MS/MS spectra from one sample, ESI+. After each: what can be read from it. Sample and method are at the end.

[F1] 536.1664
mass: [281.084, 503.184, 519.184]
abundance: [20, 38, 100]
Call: Reads as siloxane background ion. This scan alone may not settle the call. (p = 0.93). Observed at 1684 s.

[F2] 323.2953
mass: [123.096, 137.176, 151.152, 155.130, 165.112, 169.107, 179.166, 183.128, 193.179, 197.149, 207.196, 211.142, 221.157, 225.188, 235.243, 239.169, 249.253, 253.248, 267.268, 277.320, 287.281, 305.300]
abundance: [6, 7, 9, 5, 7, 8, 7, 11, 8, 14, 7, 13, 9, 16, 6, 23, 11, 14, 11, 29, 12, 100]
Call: Ion formula C21H39O2+; adduct and structure open. This scan alone may not settle the call. Much of the strong signal is not assigned to this ion. Observed at 1708 s.

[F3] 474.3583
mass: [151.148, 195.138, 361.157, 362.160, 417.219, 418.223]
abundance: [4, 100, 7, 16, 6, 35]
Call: C29H48NO4+; most likely C29H44O4 as [M+NH4]+. No structure assigned. (p = 0.71). Observed at 1759 s.
Fragment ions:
- 195.138: C12H19O2+
- 151.148: C11H19+

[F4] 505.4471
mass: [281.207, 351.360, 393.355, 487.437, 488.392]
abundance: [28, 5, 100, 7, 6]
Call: Candidate ion formulas, none certain: C30H57N4O2+ 0.18. Observed at 1713 s.

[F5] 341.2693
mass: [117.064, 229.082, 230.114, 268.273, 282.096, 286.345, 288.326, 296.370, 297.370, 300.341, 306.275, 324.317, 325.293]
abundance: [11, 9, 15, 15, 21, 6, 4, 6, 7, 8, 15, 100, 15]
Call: Ion formula C20H37O4+; adduct and structure open. Another ion of the same compound would help confirm this. Much of the strong signal is not assigned to this ion. Observed at 1692 s.

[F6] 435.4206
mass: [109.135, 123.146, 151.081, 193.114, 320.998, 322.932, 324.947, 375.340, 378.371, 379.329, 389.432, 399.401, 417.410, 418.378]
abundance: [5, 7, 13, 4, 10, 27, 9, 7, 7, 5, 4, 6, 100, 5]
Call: Best ion formula, uncertain: C29H55O2+. (p = 0.69). Observed at 1670 s.
Fragment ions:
- 417.410: C29H53O+
- 399.401: C29H51+

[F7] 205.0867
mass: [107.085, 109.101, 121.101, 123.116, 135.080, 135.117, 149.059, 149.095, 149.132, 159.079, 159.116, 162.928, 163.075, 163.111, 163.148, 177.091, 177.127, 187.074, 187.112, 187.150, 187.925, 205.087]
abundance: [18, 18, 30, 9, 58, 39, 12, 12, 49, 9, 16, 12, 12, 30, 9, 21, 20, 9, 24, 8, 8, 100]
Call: Ion formula C12H13O3+; adduct and structure open. Observed at 1704 s.

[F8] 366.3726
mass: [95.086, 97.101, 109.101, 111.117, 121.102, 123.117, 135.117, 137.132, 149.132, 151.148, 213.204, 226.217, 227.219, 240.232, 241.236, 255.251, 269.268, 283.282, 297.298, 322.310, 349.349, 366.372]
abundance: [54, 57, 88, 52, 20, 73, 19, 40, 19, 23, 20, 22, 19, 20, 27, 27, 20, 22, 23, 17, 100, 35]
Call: C24H48NO+; most likely C24H47NO as [M+H]+. No structure assigned. (p = 0.89). Observed at 1721 s.
Fragment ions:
- 366.372: C24H48NO+ (precursor)
- 349.349: C24H45O+
- 322.310: C21H40NO+
- 240.232: C15H30NO+
- 226.217: C14H28NO+
- 151.148: C11H19+
- 149.132: C11H17+
- 137.132: C10H17+
- 135.117: C10H15+
- 123.117: C9H15+
- 121.102: C9H13+
- 111.117: C8H15+
- 109.101: C8H13+
- 97.101: C7H13+
- 95.086: C7H11+

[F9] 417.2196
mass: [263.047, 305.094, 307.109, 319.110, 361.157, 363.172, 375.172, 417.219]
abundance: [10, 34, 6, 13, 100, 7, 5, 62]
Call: Neutral losses: C4H8 to 361.157. Candidate ion formulas, none certain: C24H34O4P+ 0.27. Observed at 1736 s.

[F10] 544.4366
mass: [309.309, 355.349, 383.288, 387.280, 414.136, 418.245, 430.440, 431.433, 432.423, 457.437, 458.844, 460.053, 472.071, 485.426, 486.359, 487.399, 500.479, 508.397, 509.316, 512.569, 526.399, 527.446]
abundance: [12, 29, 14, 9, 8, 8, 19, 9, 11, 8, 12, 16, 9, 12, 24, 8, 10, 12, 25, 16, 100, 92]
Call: Best ion formula, uncertain: C34H58NO4+. Observed at 1754 s.

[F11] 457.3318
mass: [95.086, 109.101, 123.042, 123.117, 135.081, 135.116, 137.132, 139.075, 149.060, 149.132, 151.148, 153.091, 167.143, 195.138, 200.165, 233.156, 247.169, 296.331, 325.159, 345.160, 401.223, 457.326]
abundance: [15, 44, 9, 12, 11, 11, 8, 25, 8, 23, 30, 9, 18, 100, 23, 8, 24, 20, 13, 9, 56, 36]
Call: Best ion formula, uncertain: C29H45O4+. This scan alone may not settle the call. (p = 0.70). Observed at 1747 s.
Fragment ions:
- 247.169: C16H23O2+
- 195.138: C12H19O2+
- 167.143: C11H19O+
- 153.091: C9H13O2+
- 151.148: C11H19+
- 149.132: C11H17+
- 149.060: C9H9O2+
- 139.075: C8H11O2+
- 137.132: C10H17+
- 135.116: C10H15+
- 135.081: C9H11O+
- 123.117: C9H15+
- 109.101: C8H13+
- 95.086: C7H11+

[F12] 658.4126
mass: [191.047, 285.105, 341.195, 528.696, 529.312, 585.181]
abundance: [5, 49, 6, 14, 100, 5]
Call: C41H56NO6+; most likely C41H52O6 as [M+NH4]+. No structure assigned. Likely class: Benzene and substituted derivatives. This scan alone may not settle the call. (p = 0.81). Observed at 1701 s.
Fragment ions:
- 529.312: C38H41O2+
- 341.195: C18H29O6+
Possible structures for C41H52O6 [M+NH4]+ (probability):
- CC(C)(C)c1ccc(OCC(O)COc2ccc(C(C)(C)c3ccc(OCC(O)COc4ccc(C(C)(C)C)cc4)cc3)cc2)cc1 (in silico): 0.18
- other: 0.82

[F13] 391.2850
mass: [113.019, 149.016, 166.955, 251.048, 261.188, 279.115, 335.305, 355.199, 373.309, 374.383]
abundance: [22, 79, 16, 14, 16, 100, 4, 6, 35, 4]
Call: Best ion formula, uncertain: C24H39O4+. This scan alone may not settle the call. Much of the strong signal is not assigned to this ion. Observed at 1753 s.

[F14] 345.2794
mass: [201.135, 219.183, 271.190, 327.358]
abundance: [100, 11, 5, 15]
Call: Ion formula C23H37O2+; adduct and structure open. This scan alone may not settle the call. Much of the strong signal is not assigned to this ion. Observed at 1714 s.

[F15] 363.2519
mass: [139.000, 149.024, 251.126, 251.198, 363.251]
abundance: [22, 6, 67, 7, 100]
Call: [M+Na]+ of C20H36O4; probably Bis(2-ethylhexyl), CCCCC(CC)COC(=O)C=CC(=O)OCC(CC)CCCC or a near isomer. Likely class: Fatty Acyls. (p = 0.76). Observed at 1693 s.
Fragment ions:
- 363.251: C20H36NaO4+ (precursor)
- 251.198: C14H28NaO2+
- 251.126: C12H20NaO4+
- 139.000: C4H4NaO4+
Possible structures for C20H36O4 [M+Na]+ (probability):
- Bis(2-ethylhexyl), CCCCC(CC)COC(=O)C=CC(=O)OCC(CC)CCCC: 0.48
- 2-Butenedioic acid (2Z)-, dioctyl ester, CCCCCCCCOC(=O)C=CC(=O)OCCCCCCCC: 0.07
- bis(6-methylheptyl) (Z)-but-2-enedioate, CC(C)CCCCCOC(=O)C=CC(=O)OCCCCCC(C)C: 0.03
- other: 0.42

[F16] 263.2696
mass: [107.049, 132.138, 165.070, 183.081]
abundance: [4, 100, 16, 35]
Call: Best ion formula, uncertain: C14H35N2O2+. (p = 0.84). Observed at 1739 s.
Fragment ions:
- 132.138: C7H18NO+

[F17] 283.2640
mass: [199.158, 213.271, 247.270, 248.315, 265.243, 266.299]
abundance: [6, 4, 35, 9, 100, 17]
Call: Best ion formula, uncertain: C18H35O2+. Much of the strong signal is not assigned to this ion. Observed at 1688 s.

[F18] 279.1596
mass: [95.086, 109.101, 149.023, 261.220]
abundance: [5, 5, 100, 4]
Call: C16H23O4+; most likely C16H22O4 as [M+H]+. No structure assigned. Likely class: Benzene and substituted derivatives. (p = 0.95). Observed at 1742 s.
Fragment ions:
- 149.023: C8H5O3+
- 109.101: C8H13+
- 95.086: C7H11+
Possible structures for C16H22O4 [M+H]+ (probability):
- Dibutyl phthalate, CCCCOC(=O)c1ccccc1C(=O)OCCCC: 0.30
- Diisobutyl phthalate, CC(C)COC(=O)c1ccccc1C(=O)OCC(C)C: 0.07
- MEHP, CCCCC(CC)COC(=O)c1ccccc1C(=O)O: 0.05
- other: 0.58

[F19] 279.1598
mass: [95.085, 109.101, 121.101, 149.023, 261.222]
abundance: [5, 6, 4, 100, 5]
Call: C16H23O4+; most likely C16H22O4 as [M+H]+. No structure assigned. Likely class: Benzene and substituted derivatives. (p = 0.95). Observed at 1680 s.
Fragment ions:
- 149.023: C8H5O3+
- 121.101: C9H13+
- 109.101: C8H13+
- 95.085: C7H11+
Possible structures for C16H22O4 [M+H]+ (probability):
- Dibutyl phthalate, CCCCOC(=O)c1ccccc1C(=O)OCCCC: 0.30
- Diisobutyl phthalate, CC(C)COC(=O)c1ccccc1C(=O)OCC(C)C: 0.07
- MEHP, CCCCC(CC)COC(=O)c1ccccc1C(=O)O: 0.05
- other: 0.58

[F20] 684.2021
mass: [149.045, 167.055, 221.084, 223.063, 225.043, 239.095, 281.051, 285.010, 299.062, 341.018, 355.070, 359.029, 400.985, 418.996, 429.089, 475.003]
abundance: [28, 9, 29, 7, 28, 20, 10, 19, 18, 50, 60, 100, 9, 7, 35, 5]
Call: Reads as siloxane background ion. (p = 0.95). Observed at 1718 s.

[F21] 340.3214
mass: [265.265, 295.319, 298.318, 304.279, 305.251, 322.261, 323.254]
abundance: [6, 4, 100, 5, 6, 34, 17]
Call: Ion formula C21H42NO2+; adduct and structure open. This scan alone may not settle the call. Much of the strong signal is not assigned to this ion. Observed at 1677 s.

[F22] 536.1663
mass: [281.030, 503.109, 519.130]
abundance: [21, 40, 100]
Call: Reads as siloxane background ion. This scan alone may not settle the call. (p = 0.93). Observed at 1745 s.

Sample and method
Source: Homo sapiens
Acquired on: LTQ Orbitrap Velos
Preparation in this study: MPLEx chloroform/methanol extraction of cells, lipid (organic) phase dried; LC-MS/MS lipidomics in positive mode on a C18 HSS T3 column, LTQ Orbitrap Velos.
This injection: material: primary lung fibroblasts; time: 12 h; method: lipidomics LC-MS/MS, HSST3 column, positive mode; treatment: mock infection (control)
Project: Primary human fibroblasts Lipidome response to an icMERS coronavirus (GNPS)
